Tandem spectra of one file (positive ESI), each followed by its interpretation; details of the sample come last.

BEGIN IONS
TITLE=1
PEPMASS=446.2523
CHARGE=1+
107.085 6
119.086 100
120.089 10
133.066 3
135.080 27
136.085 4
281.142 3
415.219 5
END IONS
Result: Likely formula C25H32O6 ([M+NH4]+, ion C25H36NO6+). Confidence 0.90. RT 4.8 min.
Chance of each structure for C25H32O6 [M+NH4]+: Cc1ccc(C2OC(C(O)CO)C3OC(c4ccc(C)c(C)c4)OC(C)C3O2)cc1C: 0.13 | Cc1ccc(C2OC3COC(c4ccc(C(C)C)cc4)OC3C(C(O)CO)O2)cc1C: 0.09 | Cc1ccc(C2OCC3OC(c4ccc(C(C)C)cc4)OC(C(O)CO)C3O2)cc1C: 0.05 | something else: 0.73
Peak formulas, by exact mass: 135.080: C9H11O+ | 119.086: C9H11+ | 107.085: C8H11+

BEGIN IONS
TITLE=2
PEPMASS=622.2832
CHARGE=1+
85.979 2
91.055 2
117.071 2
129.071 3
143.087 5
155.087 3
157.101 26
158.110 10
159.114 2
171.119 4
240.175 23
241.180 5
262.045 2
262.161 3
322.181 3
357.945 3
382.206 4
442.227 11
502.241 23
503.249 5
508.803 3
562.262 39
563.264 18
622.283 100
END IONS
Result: Losses from the precursor: C2H4O2 to 562.262. RT 4.9 min.

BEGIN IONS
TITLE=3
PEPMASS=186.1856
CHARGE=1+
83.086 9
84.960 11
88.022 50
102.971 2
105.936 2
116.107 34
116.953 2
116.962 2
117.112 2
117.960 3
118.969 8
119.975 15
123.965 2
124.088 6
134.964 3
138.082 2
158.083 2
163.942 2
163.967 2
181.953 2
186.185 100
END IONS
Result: Likely formula C11H23NO ([M+H]+, ion C11H24NO+). RT 4.9 min.

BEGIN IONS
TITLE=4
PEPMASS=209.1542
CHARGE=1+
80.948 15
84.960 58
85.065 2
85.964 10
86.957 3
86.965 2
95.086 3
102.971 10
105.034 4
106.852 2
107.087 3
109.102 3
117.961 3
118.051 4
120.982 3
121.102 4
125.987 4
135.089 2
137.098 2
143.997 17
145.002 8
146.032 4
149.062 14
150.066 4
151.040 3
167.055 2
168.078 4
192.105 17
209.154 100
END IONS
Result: Best ion formula, uncertain: C13H21O2+. This spectrum alone may not be enough to confirm it. Much of the strong signal is not assigned to this ion. RT 4.9 min.

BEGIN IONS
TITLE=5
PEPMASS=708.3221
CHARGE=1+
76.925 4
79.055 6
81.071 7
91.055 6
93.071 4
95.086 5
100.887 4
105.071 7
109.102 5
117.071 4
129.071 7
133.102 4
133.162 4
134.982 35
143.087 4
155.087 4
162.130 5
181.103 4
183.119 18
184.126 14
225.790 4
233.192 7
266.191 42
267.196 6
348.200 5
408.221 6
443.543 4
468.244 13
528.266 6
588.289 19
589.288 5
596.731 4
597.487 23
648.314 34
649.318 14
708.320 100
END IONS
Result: No confident match or formula. RT 4.9 min.

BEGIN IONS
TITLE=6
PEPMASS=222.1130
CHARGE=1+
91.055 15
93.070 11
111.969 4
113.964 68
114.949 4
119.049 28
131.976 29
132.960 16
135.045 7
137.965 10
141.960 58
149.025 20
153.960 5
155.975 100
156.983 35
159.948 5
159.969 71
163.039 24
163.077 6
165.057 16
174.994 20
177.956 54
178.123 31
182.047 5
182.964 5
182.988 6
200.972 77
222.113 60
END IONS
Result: Best ion formula, uncertain: C12H16NO3+. This spectrum alone may not be enough to confirm it. Much of the strong signal is not assigned to this ion. RT 4.9 min.

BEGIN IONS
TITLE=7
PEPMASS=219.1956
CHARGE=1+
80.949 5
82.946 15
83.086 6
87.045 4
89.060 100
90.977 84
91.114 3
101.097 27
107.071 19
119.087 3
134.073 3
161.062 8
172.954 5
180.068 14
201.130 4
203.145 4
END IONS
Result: Likely formula C12H26O3 ([M+H]+, ion C12H27O3+). Class: Organooxygen compounds. Confidence 0.85. RT 5.0 min.
Chance of each structure for C12H26O3 [M+H]+: 1-[2-(2-butoxyethoxy)ethoxy]butane, CCCCOCCOCCOCCCC: 0.52 | something else: 0.48
Peak formulas, by exact mass: 107.071: C4H11O3+ | 101.097: C6H13O+ | 83.086: C6H11+

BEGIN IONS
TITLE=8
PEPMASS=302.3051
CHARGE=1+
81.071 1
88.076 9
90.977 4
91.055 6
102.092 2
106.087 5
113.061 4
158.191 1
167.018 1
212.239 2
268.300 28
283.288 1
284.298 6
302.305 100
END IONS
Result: The ion is C18H40NO2+. A better scan would help confirm this. RT 5.0 min.

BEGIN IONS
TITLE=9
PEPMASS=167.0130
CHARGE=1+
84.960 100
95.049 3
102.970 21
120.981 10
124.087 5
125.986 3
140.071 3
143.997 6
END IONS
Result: Reads as inorganic or metal-containing ion. Confidence 0.80. RT 5.0 min.

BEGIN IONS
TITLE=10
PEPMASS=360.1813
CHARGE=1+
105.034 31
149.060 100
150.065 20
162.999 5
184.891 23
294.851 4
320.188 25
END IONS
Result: Best ion formula, uncertain: C20H26NO5+. Confidence 0.53. RT 5.0 min.
Peak formulas, by exact mass: 149.060: C9H9O2+ | 105.034: C7H5O+

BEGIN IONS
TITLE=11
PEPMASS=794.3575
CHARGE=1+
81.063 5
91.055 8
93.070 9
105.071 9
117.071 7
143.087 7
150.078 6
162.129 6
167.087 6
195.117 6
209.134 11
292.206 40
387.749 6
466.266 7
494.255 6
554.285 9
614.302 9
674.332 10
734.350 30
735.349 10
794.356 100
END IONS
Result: Not annotated. RT 5.0 min.

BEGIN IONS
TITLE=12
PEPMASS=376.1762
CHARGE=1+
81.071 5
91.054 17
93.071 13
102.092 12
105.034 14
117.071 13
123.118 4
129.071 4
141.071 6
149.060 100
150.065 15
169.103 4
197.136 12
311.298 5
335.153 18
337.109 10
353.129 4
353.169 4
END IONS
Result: [M+NH4]+ of C20H22O6, probably Triethylene glycol dibenzoate, O=C(OCCOCCOCCOC(=O)c1ccccc1)c1ccccc1. Class: Benzene and substituted derivatives. Confidence 0.77. RT 5.0 min.
Chance of each structure for C20H22O6 [M+NH4]+: Triethylene glycol dibenzoate, O=C(OCCOCCOCCOC(=O)c1ccccc1)c1ccccc1: 0.77 | something else: 0.23
Peak formulas, by exact mass: 149.060: C9H9O2+ (*CCOC(=O)c1ccccc1) | 141.071: C11H9+ | 117.071: C9H9+ | 105.034: C7H5O+ benzoyl | 93.071: C7H9+ | 91.054: C7H7+ | 81.071: C6H9+

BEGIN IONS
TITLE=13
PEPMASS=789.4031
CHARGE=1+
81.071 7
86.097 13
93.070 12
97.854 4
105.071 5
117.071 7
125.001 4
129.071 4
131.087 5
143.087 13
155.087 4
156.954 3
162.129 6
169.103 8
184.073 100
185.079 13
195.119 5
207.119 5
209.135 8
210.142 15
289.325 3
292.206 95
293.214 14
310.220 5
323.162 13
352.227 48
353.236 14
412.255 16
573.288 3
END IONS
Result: Unknown. RT 5.0 min.

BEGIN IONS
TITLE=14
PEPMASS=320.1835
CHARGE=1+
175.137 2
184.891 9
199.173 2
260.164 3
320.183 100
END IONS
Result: Best ion formula, uncertain: C16H27NNaO4+. A better scan would help confirm this. RT 5.0 min.

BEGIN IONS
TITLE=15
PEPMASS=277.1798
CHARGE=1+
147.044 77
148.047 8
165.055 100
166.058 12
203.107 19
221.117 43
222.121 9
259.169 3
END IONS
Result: Tentatively 3,5-Di-tert-butyl-4-hydroxycinnamic acid, (E)-, CC(C)(C)c1cc(C=CC(=O)O)cc(C(C)(C)C)c1O (C17H24O3, [M+H]+). Class: Cinnamic acids and derivatives. Confidence 0.70. RT 5.0 min.
Chance of each structure for C17H24O3 [M+H]+: 3,5-Di-tert-butyl-4-hydroxycinnamic acid, (E)-, CC(C)(C)c1cc(C=CC(=O)O)cc(C(C)(C)C)c1O: 0.70 | 6,8-ditert-butyl-2-hydroxy-2,3-dihydrochromen-4-one, CC(C)(C)c1cc2c(c(C(C)(C)C)c1)OC(O)CC2=O: 0.04 | something else: 0.26
Peak formulas, by exact mass: 221.117: C13H17O3+ loss of C4H8 | 203.107: C13H15O2+ loss of C4H10O | 165.055: C9H9O3+ | 147.044: C9H7O2+

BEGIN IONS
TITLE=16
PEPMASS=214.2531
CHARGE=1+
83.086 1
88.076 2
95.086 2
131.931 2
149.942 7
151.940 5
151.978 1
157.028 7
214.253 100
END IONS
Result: The ion is C14H32N+. A better scan would help confirm this. RT 5.1 min.

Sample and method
Species: Zea mays with Bacillus subtilis
MS platform: Q-Exactive
Preparation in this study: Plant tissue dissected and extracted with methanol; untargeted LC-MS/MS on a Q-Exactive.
Extract: methanol
Material: corn plant tissue
Treatment: Bacillus subtilis inoculation
Data set: Corn-Bacillus Interaction V
Tags: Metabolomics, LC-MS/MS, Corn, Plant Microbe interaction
